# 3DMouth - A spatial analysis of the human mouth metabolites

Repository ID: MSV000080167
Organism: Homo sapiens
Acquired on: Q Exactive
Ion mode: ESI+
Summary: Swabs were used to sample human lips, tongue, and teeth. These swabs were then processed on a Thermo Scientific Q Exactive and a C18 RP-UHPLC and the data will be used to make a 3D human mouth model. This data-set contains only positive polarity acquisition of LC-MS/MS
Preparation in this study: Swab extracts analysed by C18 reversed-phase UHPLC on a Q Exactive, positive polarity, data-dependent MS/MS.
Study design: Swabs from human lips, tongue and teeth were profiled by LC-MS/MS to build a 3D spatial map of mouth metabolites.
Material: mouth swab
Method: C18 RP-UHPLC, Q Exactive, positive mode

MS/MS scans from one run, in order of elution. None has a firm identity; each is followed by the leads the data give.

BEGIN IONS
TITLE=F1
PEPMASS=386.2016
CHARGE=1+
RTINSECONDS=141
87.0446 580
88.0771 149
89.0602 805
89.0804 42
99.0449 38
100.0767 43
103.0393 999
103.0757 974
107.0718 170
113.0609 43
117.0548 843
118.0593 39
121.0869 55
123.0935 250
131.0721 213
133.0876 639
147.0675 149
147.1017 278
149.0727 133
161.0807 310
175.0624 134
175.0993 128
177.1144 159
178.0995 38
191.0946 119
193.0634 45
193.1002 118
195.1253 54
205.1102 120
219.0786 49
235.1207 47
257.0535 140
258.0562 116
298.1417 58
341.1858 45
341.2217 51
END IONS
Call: Main product ions: 117.0548 C5H9O3+, 103.0757 C5H11O2+, 103.0393 C4H7O3+, 89.0602 C4H9O2+. Tentative composition C15H32NO10+.

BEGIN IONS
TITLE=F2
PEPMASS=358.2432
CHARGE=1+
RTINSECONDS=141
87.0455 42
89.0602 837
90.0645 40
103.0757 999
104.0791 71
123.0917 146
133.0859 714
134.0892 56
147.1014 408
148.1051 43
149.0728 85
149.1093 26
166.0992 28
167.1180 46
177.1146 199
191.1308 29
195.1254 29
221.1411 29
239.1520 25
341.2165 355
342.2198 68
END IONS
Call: Losses from the precursor: NH3 to 341.2165. Fragments: 341.2165 C15H33O8+, 147.1014 C7H15O3+, 103.0757 C5H11O2+, 89.0602 C4H9O2+. [M+NH4]+ of C15H32O8, probably COCCOCCOCCOCCOCCOCCOCCO.
Chance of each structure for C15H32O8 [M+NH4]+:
- COCCOCCOCCOCCOCCOCCOCCO 76%
- other 24%

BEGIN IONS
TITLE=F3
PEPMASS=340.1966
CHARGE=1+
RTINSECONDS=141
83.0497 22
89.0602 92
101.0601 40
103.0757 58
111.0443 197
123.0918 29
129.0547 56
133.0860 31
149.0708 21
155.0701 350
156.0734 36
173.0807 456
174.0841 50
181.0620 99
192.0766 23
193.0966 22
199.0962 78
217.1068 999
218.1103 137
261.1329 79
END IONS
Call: Fragments: 261.1329 C12H21O6+, 111.0443 C6H7O2+, 103.0757 C5H11O2+, 89.0602 C4H9O2+. Ion C14H30NO8+, likely [M+NH4]+ of C14H26O8; structure open. Much of the strong signal is not assigned to this ion.

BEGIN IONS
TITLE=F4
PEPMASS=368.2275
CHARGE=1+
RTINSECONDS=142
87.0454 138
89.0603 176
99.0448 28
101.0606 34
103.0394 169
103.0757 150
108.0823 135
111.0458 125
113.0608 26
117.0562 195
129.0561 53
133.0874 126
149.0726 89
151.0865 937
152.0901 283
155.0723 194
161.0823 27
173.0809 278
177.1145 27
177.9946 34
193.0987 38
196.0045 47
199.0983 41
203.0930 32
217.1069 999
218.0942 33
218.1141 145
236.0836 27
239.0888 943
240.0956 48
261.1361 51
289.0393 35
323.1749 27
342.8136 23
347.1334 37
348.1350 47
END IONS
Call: By mass alone: 111.0458 C6H7O2+, 108.0823 C7H10N+, 103.0394 C4H7O3+, 89.0603 C4H9O2+, 87.0454 C4H7O2+. Often a marker: 89.0603 (polyethylene glycol unit); isomers are possible. No formula scored well. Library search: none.

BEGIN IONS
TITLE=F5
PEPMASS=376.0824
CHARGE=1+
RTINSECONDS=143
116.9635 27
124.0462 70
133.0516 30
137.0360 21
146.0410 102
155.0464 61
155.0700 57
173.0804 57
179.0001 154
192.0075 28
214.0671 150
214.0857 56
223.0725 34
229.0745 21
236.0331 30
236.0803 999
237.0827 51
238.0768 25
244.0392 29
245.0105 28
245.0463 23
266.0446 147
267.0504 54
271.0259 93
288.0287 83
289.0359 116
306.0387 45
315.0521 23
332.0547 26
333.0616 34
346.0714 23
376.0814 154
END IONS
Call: Tentative formulas, best first: C13H18N3O8S+, score 0.19. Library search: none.

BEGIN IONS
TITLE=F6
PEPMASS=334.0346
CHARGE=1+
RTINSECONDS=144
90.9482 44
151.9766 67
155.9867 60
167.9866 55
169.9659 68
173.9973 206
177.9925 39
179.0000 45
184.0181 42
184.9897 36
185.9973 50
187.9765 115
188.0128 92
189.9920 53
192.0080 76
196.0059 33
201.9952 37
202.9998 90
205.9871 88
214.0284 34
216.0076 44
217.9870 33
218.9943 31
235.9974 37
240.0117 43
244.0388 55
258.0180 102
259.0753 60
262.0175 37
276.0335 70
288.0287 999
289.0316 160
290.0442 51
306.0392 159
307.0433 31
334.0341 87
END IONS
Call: Probably not a sample metabolite as such: iron adduct ion, FeC11H18O8+.

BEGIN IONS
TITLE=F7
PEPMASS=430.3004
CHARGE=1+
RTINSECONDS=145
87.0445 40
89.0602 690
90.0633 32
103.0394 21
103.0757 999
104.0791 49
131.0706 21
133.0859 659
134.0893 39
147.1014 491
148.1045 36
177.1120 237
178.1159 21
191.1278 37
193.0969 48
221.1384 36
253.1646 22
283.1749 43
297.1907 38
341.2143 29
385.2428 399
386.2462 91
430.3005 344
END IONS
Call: Losses from the precursor: C2H7N to 385.2428. By mass alone: 89.0602 C4H9O2+. Often a marker: 89.0602 (polyethylene glycol unit); isomers are possible. No formula scored well. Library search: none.

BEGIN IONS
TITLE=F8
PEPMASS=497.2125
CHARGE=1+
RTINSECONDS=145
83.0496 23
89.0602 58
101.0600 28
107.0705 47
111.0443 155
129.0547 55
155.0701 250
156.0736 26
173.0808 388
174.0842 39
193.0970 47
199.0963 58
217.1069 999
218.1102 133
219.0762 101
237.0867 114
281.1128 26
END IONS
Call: Probably not a sample metabolite as such: magnesium adduct ion, MgC17H37N4O9S+. A better scan would help confirm this.

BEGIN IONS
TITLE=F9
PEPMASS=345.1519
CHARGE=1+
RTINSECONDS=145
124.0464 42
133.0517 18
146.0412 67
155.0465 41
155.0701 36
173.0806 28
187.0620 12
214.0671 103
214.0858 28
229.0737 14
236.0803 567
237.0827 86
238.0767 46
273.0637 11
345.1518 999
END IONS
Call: Tentative composition C14H26NaO8+. A better scan would help confirm this.

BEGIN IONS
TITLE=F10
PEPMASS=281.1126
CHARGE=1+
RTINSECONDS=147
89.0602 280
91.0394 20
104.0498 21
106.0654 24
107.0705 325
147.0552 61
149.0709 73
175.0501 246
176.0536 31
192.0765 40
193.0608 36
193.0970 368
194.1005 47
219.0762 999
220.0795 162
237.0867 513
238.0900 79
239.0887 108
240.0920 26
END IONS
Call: By mass alone: 107.0705 C4H11O3+, 89.0602 C4H9O2+. Often a marker: 89.0602 (polyethylene glycol unit); isomers are possible. Tentative formulas, best first: C13H17N2O5+, score 0.37. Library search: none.

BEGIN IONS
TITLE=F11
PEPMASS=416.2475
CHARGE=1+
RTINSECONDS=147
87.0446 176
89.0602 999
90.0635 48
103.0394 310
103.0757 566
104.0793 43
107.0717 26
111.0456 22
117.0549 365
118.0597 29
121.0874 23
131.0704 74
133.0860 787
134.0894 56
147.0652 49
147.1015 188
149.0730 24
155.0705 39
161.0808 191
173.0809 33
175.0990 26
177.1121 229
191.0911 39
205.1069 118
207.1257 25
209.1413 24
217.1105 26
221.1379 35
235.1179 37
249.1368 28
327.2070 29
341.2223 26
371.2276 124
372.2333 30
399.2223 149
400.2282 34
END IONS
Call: Losses from the precursor: NH3 to 399.2223, CH3NO to 371.2276. Fragment formulas: 117.0549 C5H9O3+, 103.0757 C5H11O2+, 89.0602 C4H9O2+. [M+NH4]+ of C17H34O10; a weak lead is COC(=O)COCCOCCOCCOCCOCCOCCOCCO or something close to it.

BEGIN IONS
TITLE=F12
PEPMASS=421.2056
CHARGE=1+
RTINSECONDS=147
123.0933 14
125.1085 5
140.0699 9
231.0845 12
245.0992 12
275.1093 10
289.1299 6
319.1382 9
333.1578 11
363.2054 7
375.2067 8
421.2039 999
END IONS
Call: Ion C17H34NaO10+, likely [M+Na]+ of C17H34O10; structure open. Another ion of the same compound would help confirm this.

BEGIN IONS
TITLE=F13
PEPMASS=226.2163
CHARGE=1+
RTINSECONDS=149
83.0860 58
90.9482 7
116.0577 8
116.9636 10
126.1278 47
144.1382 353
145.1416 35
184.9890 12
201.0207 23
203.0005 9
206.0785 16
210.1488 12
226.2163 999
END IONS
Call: Fragments: 144.1382 C8H18NO+, 126.1278 C8H16N+, 83.0860 C6H11+. Ion C14H28NO+, likely [M+H]+ of C14H27NO; structure open.
Chance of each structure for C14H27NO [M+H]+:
- 2-(dicyclohexylamino)ethanol, OCCN(C1CCCCC1)C1CCCCC1 27%
- N-cyclohexyloctanamide, CCCCCCCC(=O)NC1CCCCC1 5%
- other 68%

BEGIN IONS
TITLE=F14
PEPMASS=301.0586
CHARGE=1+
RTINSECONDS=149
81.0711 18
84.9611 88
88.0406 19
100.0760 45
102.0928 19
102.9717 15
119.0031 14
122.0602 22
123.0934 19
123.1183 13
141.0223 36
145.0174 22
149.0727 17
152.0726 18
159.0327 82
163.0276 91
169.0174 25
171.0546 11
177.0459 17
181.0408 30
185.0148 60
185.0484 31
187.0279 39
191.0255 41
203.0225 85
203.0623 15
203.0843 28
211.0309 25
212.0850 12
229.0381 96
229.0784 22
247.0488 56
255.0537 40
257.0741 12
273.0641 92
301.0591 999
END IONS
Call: Likely metal adduct ion.

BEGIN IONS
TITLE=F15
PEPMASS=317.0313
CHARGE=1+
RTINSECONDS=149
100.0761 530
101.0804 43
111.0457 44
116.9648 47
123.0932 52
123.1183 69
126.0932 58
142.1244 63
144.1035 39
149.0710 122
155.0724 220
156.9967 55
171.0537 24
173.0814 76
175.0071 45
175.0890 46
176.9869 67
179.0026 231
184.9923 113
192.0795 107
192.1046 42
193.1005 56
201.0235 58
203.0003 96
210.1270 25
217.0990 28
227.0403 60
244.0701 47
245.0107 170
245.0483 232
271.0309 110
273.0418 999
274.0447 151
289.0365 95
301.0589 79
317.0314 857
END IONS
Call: Losses from the precursor: CO2 to 273.0418. No formula scored well. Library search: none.

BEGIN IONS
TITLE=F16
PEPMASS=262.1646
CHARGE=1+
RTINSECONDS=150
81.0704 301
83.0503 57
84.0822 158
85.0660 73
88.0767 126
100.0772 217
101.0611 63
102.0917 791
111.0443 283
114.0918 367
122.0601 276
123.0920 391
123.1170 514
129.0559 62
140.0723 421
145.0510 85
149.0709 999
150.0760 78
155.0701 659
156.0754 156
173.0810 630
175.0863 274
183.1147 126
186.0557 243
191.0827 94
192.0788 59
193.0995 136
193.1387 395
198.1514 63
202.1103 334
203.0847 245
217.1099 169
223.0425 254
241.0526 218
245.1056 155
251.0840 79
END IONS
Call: Tentative composition C12H24NO5+. A better scan would help confirm this. Much of the strong signal is not assigned to this ion.
